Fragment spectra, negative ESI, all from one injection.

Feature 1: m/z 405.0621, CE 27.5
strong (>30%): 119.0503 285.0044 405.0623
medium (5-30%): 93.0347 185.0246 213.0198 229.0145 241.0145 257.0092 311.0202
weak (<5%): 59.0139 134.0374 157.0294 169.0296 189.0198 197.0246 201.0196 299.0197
Ion formula probably C22H13O8-.
Peaks: 59.0139 = C2H3O2- | 93.0347 = C6H5O- | 405.0623 = C22H13O8- (precursor)

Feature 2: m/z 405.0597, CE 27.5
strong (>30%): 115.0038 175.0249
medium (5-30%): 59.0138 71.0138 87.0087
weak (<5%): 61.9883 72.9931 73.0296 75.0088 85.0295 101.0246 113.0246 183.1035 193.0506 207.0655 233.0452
Small ions: 115.0038 C4H3O4-, 87.0087 C3H3O3-, 71.0138 C3H3O2-, 59.0138 C2H3O2-. No confident formula. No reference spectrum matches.

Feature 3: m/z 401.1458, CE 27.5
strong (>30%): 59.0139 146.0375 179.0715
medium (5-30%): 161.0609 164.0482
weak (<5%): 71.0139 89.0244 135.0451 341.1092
[M+CH3COO]- of C16H22O8; a weak lead is coniferin, COc1cc(C=CCO)ccc1OC1OC(CO)C(O)C(O)C1O or something close to it. Likely class: Organooxygen compounds.
Chance of each structure for C16H22O8 [M+CH3COO]-: coniferin, COc1cc(C=CCO)ccc1OC1OC(CO)C(O)C(O)C1O 65% | COc1ccc(C=CCO)cc1OC1OC(CO)C(O)C(O)C1O 3% | something else 32%
Peaks: 59.0139 = C2H3O2- | 146.0375 = C9H6O2-• | 161.0609 = C10H9O2- | 164.0482 = C9H8O3-• | 179.0715 = C10H11O3-

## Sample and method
Study organism: Alsophila spinulosa
Mass spectrometer: Q Exactive
Title: Reference metabolome of Alsophila spinulosa, several tissues, redundant spectra removed
